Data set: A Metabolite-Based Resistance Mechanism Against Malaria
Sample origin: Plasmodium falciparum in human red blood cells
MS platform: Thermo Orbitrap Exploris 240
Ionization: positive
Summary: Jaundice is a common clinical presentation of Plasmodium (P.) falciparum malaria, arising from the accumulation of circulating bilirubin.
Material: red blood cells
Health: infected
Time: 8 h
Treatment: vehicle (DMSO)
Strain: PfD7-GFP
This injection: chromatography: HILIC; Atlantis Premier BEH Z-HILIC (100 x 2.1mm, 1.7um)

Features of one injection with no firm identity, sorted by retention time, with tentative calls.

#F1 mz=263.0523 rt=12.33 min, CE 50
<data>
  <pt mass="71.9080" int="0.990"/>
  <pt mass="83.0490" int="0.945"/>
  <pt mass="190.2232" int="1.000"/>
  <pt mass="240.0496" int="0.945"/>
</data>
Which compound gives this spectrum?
Ion formula probably C6H16O9P+. A better scan would help confirm this. Much of the strong signal is not assigned to this ion.

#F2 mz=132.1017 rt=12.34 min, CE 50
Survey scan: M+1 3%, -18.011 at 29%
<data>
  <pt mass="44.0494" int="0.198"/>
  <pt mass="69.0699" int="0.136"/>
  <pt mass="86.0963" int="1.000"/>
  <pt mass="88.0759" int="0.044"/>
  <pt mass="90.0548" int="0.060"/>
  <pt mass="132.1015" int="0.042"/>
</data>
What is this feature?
Likely Leucine, CC(C)CC(N)C(=O)O or a close isomer (C6H13NO2, [M+H]+). Class: Carboxylic acids and derivatives.
Ranked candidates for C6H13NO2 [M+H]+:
  Leucine, CC(C)CC(N)C(=O)O, p=82%
  something else, p=18%
Peaks:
  132.1015 C6H14NO2+ (precursor)
  90.0548 C3H8NO2+ (C3H6 lost)
  88.0759 C4H10NO+ (C2H4O lost)
  86.0963 C5H12N+ (CH2O2 lost)
  69.0699 C5H9+ (CH5NO2 lost)
  44.0494 C2H6N+ (C4H8O2 lost)

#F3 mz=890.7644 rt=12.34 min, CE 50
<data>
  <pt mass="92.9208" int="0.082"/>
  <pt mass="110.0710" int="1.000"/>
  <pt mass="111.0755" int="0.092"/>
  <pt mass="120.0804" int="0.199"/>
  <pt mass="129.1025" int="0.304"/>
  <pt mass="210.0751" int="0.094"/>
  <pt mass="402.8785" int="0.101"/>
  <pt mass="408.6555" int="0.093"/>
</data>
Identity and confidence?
Fragments with one fitting formula: 129.1025 C6H13N2O+, 120.0804 C8H10N+, 110.0710 C5H8N3+. The spectrum may be mixed.

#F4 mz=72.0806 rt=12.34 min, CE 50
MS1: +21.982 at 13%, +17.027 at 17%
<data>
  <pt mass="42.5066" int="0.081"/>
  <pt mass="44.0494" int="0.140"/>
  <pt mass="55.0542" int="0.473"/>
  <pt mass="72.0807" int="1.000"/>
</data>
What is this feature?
Likely formula C4H9N ([M+H]+, ion C4H10N+).
Ranked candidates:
  Pyrrolidine, C1CCNC1 as [M+H]+, p=22%
  1-aminobutan-2-ol, CCC(O)CN as [M+H-H2O]+, p=3%
  something else, p=75%
Peaks:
  72.0807 C4H10N+ (precursor)
  55.0542 C4H7+ (NH3 lost)
  44.0494 C2H6N+ (C2H4 lost)

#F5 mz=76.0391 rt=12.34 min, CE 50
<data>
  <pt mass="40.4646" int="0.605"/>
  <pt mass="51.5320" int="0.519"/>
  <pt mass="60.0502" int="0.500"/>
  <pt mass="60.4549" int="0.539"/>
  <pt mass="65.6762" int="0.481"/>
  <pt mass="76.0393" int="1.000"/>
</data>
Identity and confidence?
Composition C2H6NO2+; not identified further. May be an in-source fragment. Much of the strong signal is not assigned to this ion.

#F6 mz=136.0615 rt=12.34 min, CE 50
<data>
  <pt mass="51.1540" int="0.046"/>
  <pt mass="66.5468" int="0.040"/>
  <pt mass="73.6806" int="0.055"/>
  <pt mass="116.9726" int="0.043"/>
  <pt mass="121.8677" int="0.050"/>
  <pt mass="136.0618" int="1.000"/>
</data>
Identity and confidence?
Composition C5H6N5+; not identified further. A better scan would help confirm this.

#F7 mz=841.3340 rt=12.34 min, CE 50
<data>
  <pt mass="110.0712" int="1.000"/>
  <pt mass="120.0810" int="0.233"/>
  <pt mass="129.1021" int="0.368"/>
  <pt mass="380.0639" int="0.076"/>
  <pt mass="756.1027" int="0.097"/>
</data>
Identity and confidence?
Fragments with one fitting formula: 129.1021 C6H13N2O+, 120.0810 C8H10N+, 110.0712 C5H8N3+. The spectrum may be mixed.

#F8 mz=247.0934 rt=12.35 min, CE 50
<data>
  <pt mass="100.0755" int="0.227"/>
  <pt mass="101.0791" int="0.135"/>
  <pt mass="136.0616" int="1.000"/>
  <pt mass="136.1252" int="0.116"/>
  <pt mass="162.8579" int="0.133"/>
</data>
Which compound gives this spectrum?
Formula candidates: C10H11N6O2+ (58% of fragment height). Fragments with one fitting formula: 136.0616 C5H6N5+, 100.0755 C5H10NO+. The spectrum may be mixed.

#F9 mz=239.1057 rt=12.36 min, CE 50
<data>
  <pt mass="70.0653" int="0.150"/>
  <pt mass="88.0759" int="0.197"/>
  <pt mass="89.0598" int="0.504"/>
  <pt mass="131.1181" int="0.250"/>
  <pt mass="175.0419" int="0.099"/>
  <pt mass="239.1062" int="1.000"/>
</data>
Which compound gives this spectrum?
[M+H]+ of C8H18N2O4S, probably 4-(2-Hydroxyethyl)-1-piperazineethanesulfonic acid, O=S(=O)(O)CCN1CCN(CCO)CC1. The spectrum may be mixed.
Ranked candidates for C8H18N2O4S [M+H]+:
  4-(2-Hydroxyethyl)-1-piperazineethanesulfonic acid, O=S(=O)(O)CCN1CCN(CCO)CC1, p=90%
  something else, p=10%
Peaks:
  239.1062 C8H19N2O4S+ (precursor)
  175.0419 C7H11O3S+ (CH8N2O lost)
  131.1181 C6H15N2O+ (*N1CCN(CCO)CC1)
  89.0598 C4H9O2+
  88.0759 C4H10NO+
  70.0653 C4H8N+

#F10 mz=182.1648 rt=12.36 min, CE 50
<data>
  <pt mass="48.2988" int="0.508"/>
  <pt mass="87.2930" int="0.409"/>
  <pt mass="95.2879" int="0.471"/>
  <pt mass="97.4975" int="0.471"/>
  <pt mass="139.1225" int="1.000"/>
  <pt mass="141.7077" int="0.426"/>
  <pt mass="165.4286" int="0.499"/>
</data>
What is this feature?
Composition C10H20N3+; not identified further. A better scan would help confirm this. Much of the strong signal is not assigned to this ion.

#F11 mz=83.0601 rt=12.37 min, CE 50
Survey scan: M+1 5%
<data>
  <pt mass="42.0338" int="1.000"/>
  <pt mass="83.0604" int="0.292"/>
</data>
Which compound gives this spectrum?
Composition C4H7N2+; not identified further. A better scan would help confirm this.
Peaks:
  83.0604 C4H7N2+ (precursor)
  42.0338 C2H4N+ (C2H3N lost)

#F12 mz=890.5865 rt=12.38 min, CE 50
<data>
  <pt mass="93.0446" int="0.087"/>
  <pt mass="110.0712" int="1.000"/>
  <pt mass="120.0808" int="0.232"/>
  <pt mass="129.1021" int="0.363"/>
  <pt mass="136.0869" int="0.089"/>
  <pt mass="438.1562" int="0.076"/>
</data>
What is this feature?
Fragments with one fitting formula: 136.0869 C7H10N3+, 129.1021 C6H13N2O+, 120.0808 C8H10N+, 110.0712 C5H8N3+, 93.0446 C5H5N2+. The spectrum may be mixed.

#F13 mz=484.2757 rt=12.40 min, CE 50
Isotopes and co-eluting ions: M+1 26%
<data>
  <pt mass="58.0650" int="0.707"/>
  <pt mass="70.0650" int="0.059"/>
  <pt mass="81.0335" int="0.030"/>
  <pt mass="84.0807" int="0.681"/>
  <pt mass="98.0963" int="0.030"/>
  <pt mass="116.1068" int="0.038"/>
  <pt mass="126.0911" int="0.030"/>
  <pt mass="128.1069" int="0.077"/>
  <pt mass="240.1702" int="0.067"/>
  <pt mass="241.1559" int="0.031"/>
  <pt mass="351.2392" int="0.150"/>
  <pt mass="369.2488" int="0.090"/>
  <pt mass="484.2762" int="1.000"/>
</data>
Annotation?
Fragments with one fitting formula: 128.1069 C7H14NO+, 116.1068 C6H14NO+, 84.0807 C5H10N+, 70.0650 C4H8N+, 58.0650 C3H8N+.

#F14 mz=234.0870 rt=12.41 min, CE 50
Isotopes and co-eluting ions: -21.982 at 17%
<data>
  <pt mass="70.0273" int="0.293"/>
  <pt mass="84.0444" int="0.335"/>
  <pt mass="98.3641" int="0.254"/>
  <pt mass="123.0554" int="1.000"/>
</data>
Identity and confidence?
Likely formula C11H11N3O3 ([M+H]+, ion C11H12N3O3+).
Ranked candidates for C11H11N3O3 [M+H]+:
  2-[(2,6-dioxopiperidin-3-yl)amino]pyridine-4-carbaldehyde, O=Cc1ccnc(NC2CCC(=O)NC2=O)c1, p=9%
  N-(2,6-dioxopiperidin-3-yl)pyridine-2-carboxamide, O=C1CCC(NC(=O)c2ccccn2)C(=O)N1, p=3%
  something else, p=88%
Peaks:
  123.0554 C6H7N2O+
  84.0444 C4H6NO+

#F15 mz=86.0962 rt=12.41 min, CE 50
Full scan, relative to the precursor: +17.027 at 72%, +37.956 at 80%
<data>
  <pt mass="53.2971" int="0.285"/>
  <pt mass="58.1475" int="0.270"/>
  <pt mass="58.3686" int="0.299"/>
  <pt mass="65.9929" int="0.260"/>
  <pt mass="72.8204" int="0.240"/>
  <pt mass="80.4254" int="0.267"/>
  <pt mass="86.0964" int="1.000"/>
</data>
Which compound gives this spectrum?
Ion formula probably C5H12N+. A better scan would help confirm this. Much of the strong signal is not assigned to this ion.
